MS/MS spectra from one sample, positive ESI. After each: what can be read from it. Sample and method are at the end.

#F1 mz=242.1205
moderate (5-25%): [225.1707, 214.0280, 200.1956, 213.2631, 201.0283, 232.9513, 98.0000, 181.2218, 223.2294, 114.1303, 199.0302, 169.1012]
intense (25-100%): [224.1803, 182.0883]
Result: Best ion formula, uncertain: C12H20NO2S+. This scan alone may not settle the call. Some main peaks are unassigned, so the spectrum may be mixed. Retention time: 5.0 min.

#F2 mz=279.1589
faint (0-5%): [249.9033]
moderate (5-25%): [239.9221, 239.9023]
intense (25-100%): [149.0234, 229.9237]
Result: Tentatively Dibutyl phthalate, CCCCOC(=O)c1ccccc1C(=O)OCCCC or a related isomer (C16H22O4, [M+H]+). Confidence 0.61. Retention time: 5.0 min.
Possible structures for C16H22O4 [M+H]+ (probability): Dibutyl phthalate, CCCCOC(=O)c1ccccc1C(=O)OCCCC: 0.61; other: 0.39
Peaks: 149.0234: C8H5O3+

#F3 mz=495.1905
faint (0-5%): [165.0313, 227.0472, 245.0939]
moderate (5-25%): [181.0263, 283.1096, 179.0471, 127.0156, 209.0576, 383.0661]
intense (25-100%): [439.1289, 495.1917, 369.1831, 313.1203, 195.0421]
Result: Neutral losses: C4H8 to 439.1289. Ranked ion formulas (unconfirmed): C21H37O9P2+ 0.82. Top candidate: [M+H]+ of C21H36O9P2. Assuming C21H37O9P2+: main product ions: 439.1289 C17H29O9P2+, 383.0661 C13H21O9P2+, 369.1831 C19H30O5P+, 313.1203 C15H22O5P+, 283.1096 C14H20O4P+, 209.0576 C7H14O5P+, 195.0421 C6H12O5P+, 181.0263 C5H10O5P+, 179.0471 C6H12O4P+, 127.0156 C2H8O4P+. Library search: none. Retention time: 4.4 min.

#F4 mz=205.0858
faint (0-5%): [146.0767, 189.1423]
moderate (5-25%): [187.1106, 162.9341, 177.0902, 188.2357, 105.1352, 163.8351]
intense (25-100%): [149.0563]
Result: Best ion formula, uncertain: C12H13O3+. This scan alone may not settle the call. Some main peaks are unassigned, so the spectrum may be mixed. Retention time: 4.9 min.

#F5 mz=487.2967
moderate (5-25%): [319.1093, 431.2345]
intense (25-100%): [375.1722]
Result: [M+H]+ of C29H43O4P; best candidate, uncertain: CC(C)(C)c1cc2c(c(C(C)(C)C)c1)OP(=O)(O)Oc1c(cc(C(C)(C)C)cc1C(C)(C)C)C2. Likely class: Organic phosphoric acids and derivatives. Confidence 0.53. Retention time: 5.3 min.
Possible structures for C29H43O4P [M+H]+ (probability): CC(C)(C)c1cc2c(c(C(C)(C)C)c1)OP(=O)(O)Oc1c(cc(C(C)(C)C)cc1C(C)(C)C)C2: 0.53; CC(C)(C)c1ccc2c(C(C)(C)C)c1Cc1c(C(C)(C)C)ccc(c1C(C)(C)C)OP(=O)(O)O2: 0.04; COP1(=O)Oc2c(cc(C(C)(C)C)cc2C(C)(C)C)-c2cc(C(C)(C)C)cc(C(C)(C)C)c2O1: 0.04; CC(C)(C)c1cc2c(c(C(C)(C)C)c1)Cc1c(cc(C(C)(C)C)cc1C(C)(C)C)OP(=O)(O)O2: 0.04; other: 0.35
Peaks: 319.1093: C17H20O4P+; 375.1722: C21H28O4P+; 431.2345: C25H36O4P+ loss of C4H8

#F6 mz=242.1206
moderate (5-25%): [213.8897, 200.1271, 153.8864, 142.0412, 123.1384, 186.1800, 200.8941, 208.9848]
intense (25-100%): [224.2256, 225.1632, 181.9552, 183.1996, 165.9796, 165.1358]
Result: Best ion formula, uncertain: C12H20NO2S+. This scan alone may not settle the call. Some main peaks are unassigned, so the spectrum may be mixed. Retention time: 5.6 min.

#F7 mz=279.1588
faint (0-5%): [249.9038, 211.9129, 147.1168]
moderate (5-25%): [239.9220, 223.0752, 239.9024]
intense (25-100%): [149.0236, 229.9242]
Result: Tentatively Dibutyl phthalate, CCCCOC(=O)c1ccccc1C(=O)OCCCC or a related isomer (C16H22O4, [M+H]+). Confidence 0.61. Retention time: 4.6 min.
Possible structures for C16H22O4 [M+H]+ (probability): Dibutyl phthalate, CCCCOC(=O)c1ccccc1C(=O)OCCCC: 0.61; other: 0.39
Peaks: 149.0236: C8H5O3+

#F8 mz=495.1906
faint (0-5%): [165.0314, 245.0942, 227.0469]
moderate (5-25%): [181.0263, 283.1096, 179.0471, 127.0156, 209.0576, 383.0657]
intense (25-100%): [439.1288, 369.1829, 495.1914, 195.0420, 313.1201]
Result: Neutral losses: C4H8 to 439.1288. Ranked ion formulas (unconfirmed): C21H37O9P2+ 0.79. Top candidate: [M+H]+ of C21H36O9P2. Assuming C21H37O9P2+: fragment formulas: 439.1288 C17H29O9P2+, 383.0657 C13H21O9P2+, 369.1829 C19H30O5P+, 313.1201 C15H22O5P+, 283.1096 C14H20O4P+, 245.0942 C11H18O4P+, 209.0576 C7H14O5P+, 195.0420 C6H12O5P+, 181.0263 C5H10O5P+, 179.0471 C6H12O4P+, 165.0314 C5H10O4P+, 127.0156 C2H8O4P+. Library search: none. Retention time: 4.6 min.

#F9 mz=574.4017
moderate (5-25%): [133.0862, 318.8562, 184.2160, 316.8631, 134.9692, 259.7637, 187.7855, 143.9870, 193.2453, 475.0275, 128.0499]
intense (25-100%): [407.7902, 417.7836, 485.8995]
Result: Small ions: 133.0862 C6H13O3+, 128.0499 C9H6N+. Commonly read as 133.0862 (polyethylene glycol unit), though other structures fit. No formula scored well. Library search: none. Retention time: 5.2 min.

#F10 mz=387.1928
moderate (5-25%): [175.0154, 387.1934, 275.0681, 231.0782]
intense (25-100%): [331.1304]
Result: Neutral losses: C4H8 to 331.1304. Ranked ion formulas (unconfirmed): C19H32O6P+ 0.52. Assuming C19H32O6P+: assigned ions: 331.1304 C15H24O6P+, 275.0681 C11H16O6P+, 231.0782 C10H16O4P+, 175.0154 C6H8O4P+. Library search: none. Retention time: 4.8 min.

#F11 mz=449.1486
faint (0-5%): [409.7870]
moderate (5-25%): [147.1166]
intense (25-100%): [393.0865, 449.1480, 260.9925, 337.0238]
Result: Neutral losses: C4H8 to 393.0865. Small ions: 147.1166 C11H15+. Ranked ion formulas (unconfirmed): C19H31O8P2+ 0.39; C24H27NaO5P+ 0.17. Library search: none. Retention time: 5.1 min.

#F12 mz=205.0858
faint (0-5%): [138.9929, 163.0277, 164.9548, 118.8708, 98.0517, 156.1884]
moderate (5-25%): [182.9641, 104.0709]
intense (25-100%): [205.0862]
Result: Best ion formula, uncertain: C12H13O3+. This scan alone may not settle the call. Retention time: 4.9 min.

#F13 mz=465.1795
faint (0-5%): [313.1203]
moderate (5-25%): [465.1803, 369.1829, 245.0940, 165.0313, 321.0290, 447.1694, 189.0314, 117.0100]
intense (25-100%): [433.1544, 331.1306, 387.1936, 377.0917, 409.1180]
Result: Neutral losses: CH4O to 433.1544, C4H8 to 409.1180. Ranked ion formulas (unconfirmed): C20H35O8P2+ 0.65. Top candidate: [M+H]+ of C20H34O8P2. Assuming C20H35O8P2+: main product ions: 447.1694 C20H33O7P2+, 433.1544 C19H31O7P2+, 409.1180 C16H27O8P2+, 377.0917 C15H23O7P2+, 369.1829 C19H30O5P+, 321.0290 C11H15O7P2+, 313.1203 C15H22O5P+, 245.0940 C11H18O4P+, 189.0314 C7H10O4P+, 165.0313 C5H10O4P+. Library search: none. Retention time: 4.5 min.

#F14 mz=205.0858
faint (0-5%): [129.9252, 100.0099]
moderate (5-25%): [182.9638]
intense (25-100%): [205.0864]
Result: Best ion formula, uncertain: C12H13O3+. Retention time: 5.4 min.

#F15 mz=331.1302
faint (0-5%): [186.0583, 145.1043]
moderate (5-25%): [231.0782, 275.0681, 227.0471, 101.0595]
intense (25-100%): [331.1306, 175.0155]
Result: Best ion formula, uncertain: C15H24O6P+. Confidence 0.50. Retention time: 4.6 min.
Possible structures for C15H23O6P [M+H]+ (probability): CCCCOP(=O)(OCC1(CO)COC1)Oc1ccccc1 (in silico): 0.15; other: 0.85
Peaks: 101.0595: C5H9O2+; 175.0155: C6H8O4P+; 227.0471: C10H12O4P+; 231.0782: C10H16O4P+; 275.0681: C11H16O6P+ loss of C4H8; 331.1306: C15H24O6P+ (precursor)

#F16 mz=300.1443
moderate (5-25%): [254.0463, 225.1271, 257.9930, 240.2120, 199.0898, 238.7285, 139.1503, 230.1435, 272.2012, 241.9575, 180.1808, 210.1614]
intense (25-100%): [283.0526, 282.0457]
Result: No formula scored well. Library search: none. Retention time: 5.6 min.

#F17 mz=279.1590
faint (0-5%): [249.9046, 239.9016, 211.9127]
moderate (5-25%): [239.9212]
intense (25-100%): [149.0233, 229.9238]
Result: Tentatively Dibutyl phthalate, CCCCOC(=O)c1ccccc1C(=O)OCCCC or a related isomer (C16H22O4, [M+H]+). Confidence 0.61. Retention time: 5.3 min.
Possible structures for C16H22O4 [M+H]+ (probability): Dibutyl phthalate, CCCCOC(=O)c1ccccc1C(=O)OCCCC: 0.61; other: 0.39
Peaks: 149.0233: C8H5O3+

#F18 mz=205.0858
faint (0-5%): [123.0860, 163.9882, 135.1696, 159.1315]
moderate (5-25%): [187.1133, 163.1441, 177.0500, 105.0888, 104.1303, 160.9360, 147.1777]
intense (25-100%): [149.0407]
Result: Best ion formula, uncertain: C12H13O3+. This scan alone may not settle the call. Some main peaks are unassigned, so the spectrum may be mixed. Retention time: 5.4 min.

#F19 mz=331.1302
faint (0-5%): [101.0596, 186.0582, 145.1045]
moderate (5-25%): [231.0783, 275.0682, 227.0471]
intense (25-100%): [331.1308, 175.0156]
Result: Best ion formula, uncertain: C15H24O6P+. Confidence 0.50. Retention time: 4.5 min.
Possible structures for C15H23O6P [M+H]+ (probability): CCCCOP(=O)(OCC1(CO)COC1)Oc1ccccc1 (in silico): 0.15; other: 0.85
Peaks: 101.0596: C5H9O2+; 175.0156: C6H8O4P+; 227.0471: C10H12O4P+; 231.0783: C10H16O4P+; 275.0682: C11H16O6P+ loss of C4H8; 331.1308: C15H24O6P+ (precursor)

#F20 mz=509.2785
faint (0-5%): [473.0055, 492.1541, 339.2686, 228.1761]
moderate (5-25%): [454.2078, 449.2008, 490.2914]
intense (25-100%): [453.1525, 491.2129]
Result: Best ion formula, uncertain: C29H43NaO4P+. This ion alone may not settle the call. Retention time: 5.6 min.

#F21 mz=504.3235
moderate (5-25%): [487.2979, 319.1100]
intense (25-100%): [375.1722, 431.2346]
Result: Best ion formula, uncertain: C29H47NO4P+. Confidence 0.59. Retention time: 5.1 min.
Possible structures for C29H43O4P [M+NH4]+ (probability): CC(C)(C)c1cc2c(c(C(C)(C)C)c1)OP(=O)(O)Oc1c(cc(C(C)(C)C)cc1C(C)(C)C)C2: 0.47; other: 0.53
Peaks: 319.1100: C17H20O4P+; 375.1722: C21H28O4P+; 431.2346: C25H36O4P+ loss of C4H11N; 487.2979: C29H44O4P+ loss of NH3

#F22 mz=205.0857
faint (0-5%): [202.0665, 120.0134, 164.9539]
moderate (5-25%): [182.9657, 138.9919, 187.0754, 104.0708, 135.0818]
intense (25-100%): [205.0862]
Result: Best ion formula, uncertain: C12H13O3+. This scan alone may not settle the call. Retention time: 5.5 min.

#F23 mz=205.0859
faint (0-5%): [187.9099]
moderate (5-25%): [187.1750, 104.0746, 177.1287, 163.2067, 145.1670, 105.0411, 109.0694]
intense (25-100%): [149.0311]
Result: Best ion formula, uncertain: C12H13O3+. This scan alone may not settle the call. Some main peaks are unassigned, so the spectrum may be mixed. Retention time: 5.2 min.

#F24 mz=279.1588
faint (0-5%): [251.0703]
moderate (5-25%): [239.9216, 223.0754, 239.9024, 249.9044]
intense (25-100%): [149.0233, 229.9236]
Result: Tentatively Dibutyl phthalate, CCCCOC(=O)c1ccccc1C(=O)OCCCC or a related isomer (C16H22O4, [M+H]+). Confidence 0.60. Retention time: 4.8 min.
Possible structures for C16H22O4 [M+H]+ (probability): Dibutyl phthalate, CCCCOC(=O)c1ccccc1C(=O)OCCCC: 0.60; other: 0.40
Peaks: 149.0233: C8H5O3+

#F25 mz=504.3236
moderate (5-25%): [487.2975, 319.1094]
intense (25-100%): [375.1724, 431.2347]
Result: Best ion formula, uncertain: C29H47NO4P+. Confidence 0.59. Retention time: 5.3 min.
Possible structures for C29H43O4P [M+NH4]+ (probability): CC(C)(C)c1cc2c(c(C(C)(C)C)c1)OP(=O)(O)Oc1c(cc(C(C)(C)C)cc1C(C)(C)C)C2: 0.47; other: 0.53
Peaks: 319.1094: C17H20O4P+; 375.1724: C21H28O4P+; 431.2347: C25H36O4P+ loss of C4H11N; 487.2975: C29H44O4P+ loss of NH3

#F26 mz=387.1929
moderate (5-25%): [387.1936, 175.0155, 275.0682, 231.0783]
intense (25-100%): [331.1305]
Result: Best ion formula, uncertain: C22H23N6O+. Possibly formed in the source. Confidence 0.63. Retention time: 4.6 min.
Peaks: 331.1305: C18H15N6O+ loss of C4H8; 387.1936: C22H23N6O+ (precursor)

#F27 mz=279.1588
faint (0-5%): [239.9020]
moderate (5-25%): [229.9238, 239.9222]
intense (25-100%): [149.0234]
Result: Ion C16H23O4+, likely [M+H]+ of C16H22O4; structure open. Likely class: Benzene and substituted derivatives. Confidence 0.92. Retention time: 5.5 min.
Possible structures for C16H22O4 [M+H]+ (probability): Dibutyl phthalate, CCCCOC(=O)c1ccccc1C(=O)OCCCC: 0.30; Diisobutyl phthalate, CC(C)COC(=O)c1ccccc1C(=O)OCC(C)C: 0.08; MEHP, CCCCC(CC)COC(=O)c1ccccc1C(=O)O: 0.05; Octyl hydrogen phthalate, CCCCCCCCOC(=O)c1ccccc1C(=O)O: 0.05; other: 0.52
Peaks: 149.0234: C8H5O3+

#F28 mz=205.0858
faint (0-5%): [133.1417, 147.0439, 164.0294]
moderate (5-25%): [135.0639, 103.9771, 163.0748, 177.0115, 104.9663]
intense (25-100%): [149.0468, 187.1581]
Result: Reads as siloxane background ion. Confidence 0.95. Retention time: 4.7 min.

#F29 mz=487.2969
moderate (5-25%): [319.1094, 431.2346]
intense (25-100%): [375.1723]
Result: [M+H]+ of C29H43O4P; best candidate, uncertain: CC(C)(C)c1cc2c(c(C(C)(C)C)c1)OP(=O)(O)Oc1c(cc(C(C)(C)C)cc1C(C)(C)C)C2. Confidence 0.53. Retention time: 5.5 min.
Possible structures for C29H43O4P [M+H]+ (probability): CC(C)(C)c1cc2c(c(C(C)(C)C)c1)OP(=O)(O)Oc1c(cc(C(C)(C)C)cc1C(C)(C)C)C2: 0.53; CC(C)(C)c1ccc2c(C(C)(C)C)c1Cc1c(C(C)(C)C)ccc(c1C(C)(C)C)OP(=O)(O)O2: 0.04; COP1(=O)Oc2c(cc(C(C)(C)C)cc2C(C)(C)C)-c2cc(C(C)(C)C)cc(C(C)(C)C)c2O1: 0.04; CC(C)(C)c1cc2c(c(C(C)(C)C)c1)Cc1c(cc(C(C)(C)C)cc1C(C)(C)C)OP(=O)(O)O2: 0.04; other: 0.35
Peaks: 319.1094: C17H20O4P+; 375.1723: C21H28O4P+; 431.2346: C25H36O4P+ loss of C4H8

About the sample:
Species: Homo sapiens
Instrument: LTQ Velos ETD
Study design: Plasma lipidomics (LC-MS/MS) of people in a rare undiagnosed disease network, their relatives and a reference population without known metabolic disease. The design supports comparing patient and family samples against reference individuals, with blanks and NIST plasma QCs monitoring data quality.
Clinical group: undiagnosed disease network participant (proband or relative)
Method: LC-MS/MS lipidomics positive mode
Material: blood plasma
Data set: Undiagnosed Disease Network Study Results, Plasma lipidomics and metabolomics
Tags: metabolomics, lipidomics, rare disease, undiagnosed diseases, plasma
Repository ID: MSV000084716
